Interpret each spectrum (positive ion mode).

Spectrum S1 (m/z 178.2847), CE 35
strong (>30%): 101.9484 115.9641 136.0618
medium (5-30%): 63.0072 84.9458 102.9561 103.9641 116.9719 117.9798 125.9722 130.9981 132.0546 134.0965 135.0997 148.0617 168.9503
No annotation. RT = 68 s

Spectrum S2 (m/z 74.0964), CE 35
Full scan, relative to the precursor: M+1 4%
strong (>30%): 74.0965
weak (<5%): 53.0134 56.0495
Ion formula probably C4H12N+. This scan alone may not settle the call. RT = 62 s

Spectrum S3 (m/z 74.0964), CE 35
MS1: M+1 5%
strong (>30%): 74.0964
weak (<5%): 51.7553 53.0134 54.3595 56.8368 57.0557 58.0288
Ion formula probably C4H12N+. This scan alone may not settle the call. RT = 76 s

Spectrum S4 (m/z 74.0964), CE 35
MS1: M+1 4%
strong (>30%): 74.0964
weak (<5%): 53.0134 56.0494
Ion formula probably C4H12N+. This scan alone may not settle the call. RT = 76 s

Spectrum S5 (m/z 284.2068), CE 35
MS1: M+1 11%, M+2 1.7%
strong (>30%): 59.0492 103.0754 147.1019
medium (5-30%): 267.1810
[M+NH4]+ of C12H26O6; probably 2,5,8,11,14,17-Hexaoxaoctadecane, COCCOCCOCCOCCOCCOC or a near isomer. Likely class: Organooxygen compounds. Estimated probability 0.88. RT = 61 s.
Peak formulas, by exact mass: m/z 267.1810 C12H27O6+ (loss of NH3); m/z 147.1019 C7H15O3+ (loss of C5H15NO3); m/z 103.0754 C5H11O2+ (loss of C7H19NO4); m/z 59.0492 C3H7O+
Structure candidates for C12H26O6 [M+NH4]+, most likely first: 2,5,8,11,14,17-Hexaoxaoctadecane, COCCOCCOCCOCCOCCOC: 0.45; other: 0.55

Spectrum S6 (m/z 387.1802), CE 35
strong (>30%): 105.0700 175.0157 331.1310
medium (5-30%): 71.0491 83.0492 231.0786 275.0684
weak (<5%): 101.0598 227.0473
Likely formula C22H26O6 ([M+H]+, ion C22H27O6+). The spectrum may be mixed. RT = 60 s

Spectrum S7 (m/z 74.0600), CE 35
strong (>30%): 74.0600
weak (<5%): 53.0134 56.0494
Likely formula C3H7NO ([M+H]+, ion C3H8NO+). This scan alone may not settle the call. Estimated probability 0.91. The spectrum may be mixed. RT = 73 s.
Peak formulas, by exact mass: m/z 74.0600 precursor; m/z 56.0494 C3H6N+ (loss of H2O)
Structure candidates for C3H7NO [M+H]+, most likely first: N-Methylacetamide, CNC(C)=O: 0.24; Dimethylformamide, CN(C)C=O: 0.10; Propanamide, CCC(N)=O: 0.04; Oxazolidine, C1COCN1: 0.04; Acetone oxime, CC(C)=NO: 0.03; other: 0.55

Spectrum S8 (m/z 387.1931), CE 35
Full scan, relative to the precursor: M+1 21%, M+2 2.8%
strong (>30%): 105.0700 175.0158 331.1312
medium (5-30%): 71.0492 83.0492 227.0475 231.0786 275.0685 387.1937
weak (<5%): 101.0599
Neutral losses: C4H8 to 331.1312. Tentative formulas, best first: C19H32O6P+, score 0.72. The first would be C19H31O6P as [M+H]+. Assuming C19H32O6P+: fragment formulas: 331.1312 C15H24O6P+, 275.0685 C11H16O6P+, 231.0786 C10H16O4P+, 227.0475 C10H12O4P+, 175.0158 C6H8O4P+, 105.0700 C8H9+, 101.0599 C5H9O2+, 83.0492 C5H7O+, 71.0492 C4H7O+. RT = 61 s

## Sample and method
Species: Homo sapiens
Mass spectrometer: Thermo Orbitrap Fusion Lumos Tribrid
Clinical group: leukemia
Material: pre-infusion CD19 CAR-T cells
Method: HILIC positive mode
Sample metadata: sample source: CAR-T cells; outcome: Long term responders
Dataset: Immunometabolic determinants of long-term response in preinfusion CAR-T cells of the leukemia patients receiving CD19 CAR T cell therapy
